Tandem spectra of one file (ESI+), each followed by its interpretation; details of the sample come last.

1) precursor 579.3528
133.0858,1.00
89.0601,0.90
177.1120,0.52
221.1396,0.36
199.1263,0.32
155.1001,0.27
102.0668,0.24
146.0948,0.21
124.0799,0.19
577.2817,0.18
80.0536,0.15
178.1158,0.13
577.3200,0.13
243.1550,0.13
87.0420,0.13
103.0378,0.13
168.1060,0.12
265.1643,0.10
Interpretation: Ion formula probably C32H51O9+. This scan alone may not settle the call. RT 239 s.
Assigned peaks: m/z 103.0378 C4H7O3+; m/z 265.1643 C12H25O6+

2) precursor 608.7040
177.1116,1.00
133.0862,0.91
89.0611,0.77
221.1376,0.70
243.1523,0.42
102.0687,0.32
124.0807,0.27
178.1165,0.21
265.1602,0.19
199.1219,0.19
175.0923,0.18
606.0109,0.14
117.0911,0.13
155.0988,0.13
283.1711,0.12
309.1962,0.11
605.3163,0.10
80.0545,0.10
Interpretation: Small ions: 117.0911 C6H13O2+. RT 241 s.

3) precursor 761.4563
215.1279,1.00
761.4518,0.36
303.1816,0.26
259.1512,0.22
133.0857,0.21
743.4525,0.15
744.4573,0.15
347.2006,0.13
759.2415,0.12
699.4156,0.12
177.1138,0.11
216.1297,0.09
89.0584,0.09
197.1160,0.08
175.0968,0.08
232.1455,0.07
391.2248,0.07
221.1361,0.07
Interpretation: C35H69O17+; most likely C35H68O17 as [M+H]+. No structure assigned. This scan alone may not settle the call. RT 245 s.
Assigned peaks: m/z 175.0968 C8H15O4+; m/z 197.1160 C11H17O3+; m/z 215.1279 C11H19O4+; m/z 347.2006 C24H27O2+; m/z 391.2248 C26H31O3+; m/z 699.4156 C33H63O15+ loss of C2H6O2; m/z 761.4518 C35H69O17+ (precursor)
Candidates for C35H68O17 [M+H]+, with the chance of each: O=C(O)CCCCCCCC(=O)OCCOCCOCCOCCOCCOCCOCCOCCOCCOCCOCCOCCOCCO (in silico), p=0.13; something else, p=0.87

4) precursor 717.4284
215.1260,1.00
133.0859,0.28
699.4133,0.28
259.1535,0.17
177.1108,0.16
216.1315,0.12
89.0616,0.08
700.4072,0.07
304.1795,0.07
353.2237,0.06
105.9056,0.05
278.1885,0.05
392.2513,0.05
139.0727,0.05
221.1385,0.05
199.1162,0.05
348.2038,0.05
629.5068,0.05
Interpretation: C33H65O16+; most likely C33H64O16 as [M+H]+. No structure assigned. This scan alone may not settle the call. RT 245 s.
Assigned peaks: m/z 215.1260 C11H19O4+; m/z 221.1385 C10H21O5+; m/z 259.1535 C13H23O5+; m/z 353.2237 C27H29+; m/z 699.4133 C33H63O15+ loss of H2O
Candidates for C33H64O16 [M+H]+, with the chance of each: O=C(O)CCCCCCCC(=O)OCCOCCOCCOCCOCCOCCOCCOCCOCCOCCOCCOCCO (in silico), p=0.19; something else, p=0.81

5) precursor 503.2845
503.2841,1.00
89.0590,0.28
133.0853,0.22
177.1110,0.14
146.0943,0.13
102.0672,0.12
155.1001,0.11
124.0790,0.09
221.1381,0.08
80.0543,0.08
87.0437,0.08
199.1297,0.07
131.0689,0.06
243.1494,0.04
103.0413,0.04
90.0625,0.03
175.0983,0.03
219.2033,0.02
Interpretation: Ion formula probably C23H44NaO10+. This ion alone may not settle the call. RT 245 s.
Assigned peaks: m/z 87.0437 C4H7O2+; m/z 89.0590 C4H9O2+; m/z 199.1297 C9H20NaO3+; m/z 221.1381 C10H21O5+; m/z 503.2841 C23H44NaO10+ (precursor)

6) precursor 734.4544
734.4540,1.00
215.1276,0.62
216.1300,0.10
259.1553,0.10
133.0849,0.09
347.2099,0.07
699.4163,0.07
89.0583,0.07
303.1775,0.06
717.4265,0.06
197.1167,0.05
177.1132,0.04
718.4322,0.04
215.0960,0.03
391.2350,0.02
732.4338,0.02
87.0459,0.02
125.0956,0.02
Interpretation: C33H68NO16+; most likely C33H64O16 as [M+NH4]+. No structure assigned. RT 244 s.
Assigned peaks: m/z 197.1167 C11H17O3+; m/z 215.1276 C11H19O4+; m/z 259.1553 C16H21NO2+•; m/z 347.2099 C20H29NO4+•; m/z 699.4163 C33H63O15+ loss of H2O + NH3; m/z 717.4265 C33H65O16+ loss of NH3; m/z 734.4540 C33H68NO16+ (precursor)

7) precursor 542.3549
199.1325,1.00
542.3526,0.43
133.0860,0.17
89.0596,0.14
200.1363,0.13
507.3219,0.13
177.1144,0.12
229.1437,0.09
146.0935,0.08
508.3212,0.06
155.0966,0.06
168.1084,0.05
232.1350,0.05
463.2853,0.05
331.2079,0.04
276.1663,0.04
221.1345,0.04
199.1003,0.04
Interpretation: Ion formula probably C25H52NO11+. This scan alone may not settle the call. RT 250 s.
Assigned peaks: m/z 89.0596 C4H9O2+; m/z 199.1325 C11H19O3+; m/z 229.1437 C12H21O4+

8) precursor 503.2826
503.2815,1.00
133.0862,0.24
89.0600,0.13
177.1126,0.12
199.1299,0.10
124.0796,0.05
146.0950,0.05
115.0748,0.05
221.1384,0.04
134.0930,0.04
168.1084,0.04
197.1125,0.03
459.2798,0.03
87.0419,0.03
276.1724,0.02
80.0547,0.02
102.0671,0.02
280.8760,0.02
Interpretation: Ion formula probably C23H44NaO10+. This ion alone may not settle the call. RT 246 s.
Assigned peaks: m/z 89.0600 C4H9O2+; m/z 115.0748 C6H11O2+; m/z 199.1299 C9H20NaO3+; m/z 221.1384 C10H21O5+; m/z 276.1724 C17H24O3+•; m/z 503.2815 C23H44NaO10+ (precursor)

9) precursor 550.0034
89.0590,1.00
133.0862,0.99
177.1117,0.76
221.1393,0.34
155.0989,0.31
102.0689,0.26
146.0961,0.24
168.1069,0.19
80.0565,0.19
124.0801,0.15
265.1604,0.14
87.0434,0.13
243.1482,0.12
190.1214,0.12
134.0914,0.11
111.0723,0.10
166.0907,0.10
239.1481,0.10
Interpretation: Small ions: 146.0961 C10H12N+, 89.0590 C4H9O2+, 87.0434 C4H7O2+. RT 237 s.

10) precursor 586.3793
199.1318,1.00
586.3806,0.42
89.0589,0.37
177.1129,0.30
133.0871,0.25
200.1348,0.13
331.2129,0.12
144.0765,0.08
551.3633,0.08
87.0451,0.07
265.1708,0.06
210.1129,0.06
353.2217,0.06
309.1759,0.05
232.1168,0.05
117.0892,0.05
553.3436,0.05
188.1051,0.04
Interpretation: C27H56NO12+; most likely C27H52O12 as [M+NH4]+. No structure assigned. This scan alone may not settle the call. RT 250 s.
Assigned peaks: m/z 89.0589 C4H9O2+; m/z 199.1318 C11H19O3+; m/z 210.1129 C11H16NO3+; m/z 232.1168 C10H18NO5+; m/z 586.3806 C27H56NO12+ (precursor)

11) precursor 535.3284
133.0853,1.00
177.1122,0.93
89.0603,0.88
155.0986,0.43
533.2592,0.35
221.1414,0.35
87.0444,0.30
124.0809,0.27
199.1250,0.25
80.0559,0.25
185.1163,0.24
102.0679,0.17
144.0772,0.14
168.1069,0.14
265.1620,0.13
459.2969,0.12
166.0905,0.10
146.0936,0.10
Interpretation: Small ions: 89.0603 C4H9O2+, 87.0444 C4H7O2+. RT 236 s.

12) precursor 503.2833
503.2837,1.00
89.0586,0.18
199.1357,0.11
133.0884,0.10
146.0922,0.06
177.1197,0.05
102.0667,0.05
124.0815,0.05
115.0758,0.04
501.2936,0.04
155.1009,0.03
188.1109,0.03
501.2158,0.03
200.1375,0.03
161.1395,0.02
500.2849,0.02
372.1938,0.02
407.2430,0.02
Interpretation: Ion formula probably C23H44NaO10+. This ion alone may not settle the call. RT 247 s.

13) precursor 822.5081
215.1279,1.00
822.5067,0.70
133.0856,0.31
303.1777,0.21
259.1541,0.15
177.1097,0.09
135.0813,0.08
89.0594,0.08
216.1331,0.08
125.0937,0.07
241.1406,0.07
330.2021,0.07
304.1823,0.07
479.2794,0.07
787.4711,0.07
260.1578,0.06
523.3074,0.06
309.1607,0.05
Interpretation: C37H76NO18+; most likely C37H72O18 as [M+NH4]+. No structure assigned. RT 247 s.
Assigned peaks: m/z 89.0594 C4H9O2+; m/z 215.1279 C11H19O4+; m/z 259.1541 C13H23O5+; m/z 303.1777 C15H27O6+; m/z 787.4711 C37H71O17+ loss of H2O + NH3; m/z 822.5067 C37H76NO18+ (precursor)
Candidates for C37H72O18 [M+NH4]+, with the chance of each: O=C(O)CCCCCCCC(=O)OCCOCCOCCOCCOCCOCCOCCOCCOCCOCCOCCOCCOCCOCCO (in silico), p=0.19; something else, p=0.81

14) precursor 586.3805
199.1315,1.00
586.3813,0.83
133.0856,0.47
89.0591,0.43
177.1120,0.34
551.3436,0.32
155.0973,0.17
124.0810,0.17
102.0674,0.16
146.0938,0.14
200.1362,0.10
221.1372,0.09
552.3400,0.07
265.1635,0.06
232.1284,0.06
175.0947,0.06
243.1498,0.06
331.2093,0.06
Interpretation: C27H56NO12+; most likely C27H52O12 as [M+NH4]+. No structure assigned. This scan alone may not settle the call. RT 251 s.
Assigned peaks: m/z 89.0591 C4H9O2+; m/z 199.1315 C11H19O3+; m/z 221.1372 C10H21O5+; m/z 265.1635 C12H25O6+; m/z 551.3436 C27H51O11+ loss of H2O + NH3; m/z 552.3400 C26H50NO11+ loss of CH6O; m/z 586.3813 C27H56NO12+ (precursor)

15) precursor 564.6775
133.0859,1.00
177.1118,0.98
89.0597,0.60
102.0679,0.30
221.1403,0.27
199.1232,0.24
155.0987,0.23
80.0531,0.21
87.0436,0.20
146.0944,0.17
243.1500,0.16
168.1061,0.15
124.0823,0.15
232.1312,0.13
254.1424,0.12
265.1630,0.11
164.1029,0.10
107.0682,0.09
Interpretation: Small ions: 89.0597 C4H9O2+, 87.0436 C4H7O2+. RT 238 s.

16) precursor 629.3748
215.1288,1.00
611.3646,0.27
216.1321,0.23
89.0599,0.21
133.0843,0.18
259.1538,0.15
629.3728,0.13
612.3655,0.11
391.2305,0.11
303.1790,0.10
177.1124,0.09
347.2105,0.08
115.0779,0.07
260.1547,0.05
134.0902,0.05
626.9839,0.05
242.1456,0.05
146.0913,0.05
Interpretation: Ion formula probably C29H57O14+. This scan alone may not settle the call. RT 239 s.

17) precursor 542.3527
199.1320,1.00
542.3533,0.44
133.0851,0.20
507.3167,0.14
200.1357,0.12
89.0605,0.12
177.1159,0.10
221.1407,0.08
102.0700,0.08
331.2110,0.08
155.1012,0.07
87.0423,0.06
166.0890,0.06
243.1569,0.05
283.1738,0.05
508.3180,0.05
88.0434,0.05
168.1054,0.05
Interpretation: Ion formula probably C25H52NO11+. This scan alone may not settle the call. RT 249 s.
Assigned peaks: m/z 89.0605 C4H9O2+; m/z 199.1320 C11H19O3+; m/z 283.1738 C12H27O7+; m/z 507.3167 C25H47O10+ loss of H2O + NH3; m/z 542.3533 C25H52NO11+ (precursor)

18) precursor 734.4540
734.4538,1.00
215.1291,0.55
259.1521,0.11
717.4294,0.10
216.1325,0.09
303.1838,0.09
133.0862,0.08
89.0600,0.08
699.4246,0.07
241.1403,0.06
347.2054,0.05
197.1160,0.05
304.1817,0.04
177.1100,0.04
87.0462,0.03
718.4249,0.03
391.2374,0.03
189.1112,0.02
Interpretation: Ion formula probably C33H68NO16+. RT 243 s.
Assigned peaks: m/z 89.0600 C4H9O2+; m/z 189.1112 C9H17O4+; m/z 197.1160 C11H17O3+; m/z 215.1291 C14H17NO+•; m/z 259.1521 C13H23O5+; m/z 303.1838 C18H25NO3+•; m/z 347.2054 C17H31O7+; m/z 717.4294 C33H65O16+ loss of NH3; m/z 718.4249 C32H64NO16+ loss of CH4; m/z 734.4538 C33H68NO16+ (precursor)

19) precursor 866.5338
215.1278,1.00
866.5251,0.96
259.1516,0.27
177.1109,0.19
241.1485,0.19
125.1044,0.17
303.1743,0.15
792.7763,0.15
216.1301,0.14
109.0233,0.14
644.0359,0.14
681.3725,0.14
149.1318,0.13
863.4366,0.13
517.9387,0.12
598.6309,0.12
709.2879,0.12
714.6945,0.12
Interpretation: The ion is C39H80NO19+. This scan alone may not settle the call. RT 250 s.

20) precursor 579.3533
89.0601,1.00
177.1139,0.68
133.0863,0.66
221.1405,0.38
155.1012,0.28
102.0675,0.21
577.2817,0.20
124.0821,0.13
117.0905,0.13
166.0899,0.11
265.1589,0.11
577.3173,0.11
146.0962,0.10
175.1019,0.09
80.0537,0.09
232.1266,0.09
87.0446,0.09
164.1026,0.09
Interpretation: Ion formula probably C32H51O9+. This scan alone may not settle the call. RT 240 s.
Assigned peaks: m/z 87.0446 C4H7O2+; m/z 117.0905 C6H13O2+; m/z 265.1589 C19H21O+

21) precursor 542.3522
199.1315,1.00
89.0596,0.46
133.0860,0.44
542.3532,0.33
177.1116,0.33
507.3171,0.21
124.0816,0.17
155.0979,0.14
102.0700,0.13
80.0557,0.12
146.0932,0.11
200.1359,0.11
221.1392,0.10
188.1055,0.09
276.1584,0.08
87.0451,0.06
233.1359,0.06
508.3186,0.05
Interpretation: Ion formula probably C25H52NO11+. This scan alone may not settle the call. RT 248 s.
Assigned peaks: m/z 89.0596 C4H9O2+; m/z 188.1055 C12H14NO+; m/z 199.1315 C11H19O3+; m/z 221.1392 C10H21O5+; m/z 276.1584 C16H22NO3+; m/z 507.3171 C25H47O10+ loss of H2O + NH3; m/z 542.3532 C25H52NO11+ (precursor)

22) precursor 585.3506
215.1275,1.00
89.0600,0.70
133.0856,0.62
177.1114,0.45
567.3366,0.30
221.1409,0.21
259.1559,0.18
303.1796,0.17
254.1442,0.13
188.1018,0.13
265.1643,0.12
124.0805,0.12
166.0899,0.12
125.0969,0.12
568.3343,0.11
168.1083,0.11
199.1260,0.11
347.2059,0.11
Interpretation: C27H53O13+; most likely C27H52O13 as [M+H]+. No structure assigned. RT 238 s.
Assigned peaks: m/z 89.0600 C4H9O2+; m/z 215.1275 C11H19O4+; m/z 265.1643 C12H25O6+; m/z 303.1796 C15H27O6+; m/z 347.2059 C17H31O7+; m/z 567.3366 C27H51O12+ loss of H2O
Candidates for C27H52O13 [M+H]+, with the chance of each: O=C(O)CCCCCCCC(=O)OCCOCCOCCOCCOCCOCCOCCOCCOCCO (in silico), p=0.17; O=C(CCCCCCCC(=O)OCCOCCOCCOCCOCCO)OCCOCCOCCOCCO (in silico), p=0.04; something else, p=0.79

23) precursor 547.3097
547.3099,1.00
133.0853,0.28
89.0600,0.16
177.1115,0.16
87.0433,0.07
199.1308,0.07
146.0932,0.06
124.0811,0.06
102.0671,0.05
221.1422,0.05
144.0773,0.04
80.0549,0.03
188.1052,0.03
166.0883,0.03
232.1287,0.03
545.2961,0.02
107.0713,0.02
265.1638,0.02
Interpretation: Ion formula probably C27H47O11+. This scan alone may not settle the call. RT 249 s.
Assigned peaks: m/z 87.0433 C4H7O2+; m/z 89.0600 C4H9O2+; m/z 265.1638 C12H25O6+; m/z 547.3099 C27H47O11+ (precursor)

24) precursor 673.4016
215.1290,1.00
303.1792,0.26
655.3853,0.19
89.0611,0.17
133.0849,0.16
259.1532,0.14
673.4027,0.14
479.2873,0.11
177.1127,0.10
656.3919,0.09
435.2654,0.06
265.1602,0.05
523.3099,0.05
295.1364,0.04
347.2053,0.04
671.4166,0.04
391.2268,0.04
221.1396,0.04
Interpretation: Ion formula probably C31H61O15+. This scan alone may not settle the call. RT 242 s.

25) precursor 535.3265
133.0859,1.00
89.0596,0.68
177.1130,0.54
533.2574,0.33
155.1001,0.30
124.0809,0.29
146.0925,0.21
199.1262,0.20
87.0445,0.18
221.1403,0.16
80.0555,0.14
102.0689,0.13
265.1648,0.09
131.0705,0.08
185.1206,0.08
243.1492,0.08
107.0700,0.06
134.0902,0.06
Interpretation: Ion formula probably C30H47O8+. This scan alone may not settle the call. RT 235 s.

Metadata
Source: Homo sapiens
Mass spectrometer: maXis
Study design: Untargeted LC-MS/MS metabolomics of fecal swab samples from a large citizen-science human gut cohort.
Material: feces
Clinical group: unhealthy (not otherwise specified)
Extract: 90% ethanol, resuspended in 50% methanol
Data set: AmericanGut3K dataset
Tags: Fecal
Repository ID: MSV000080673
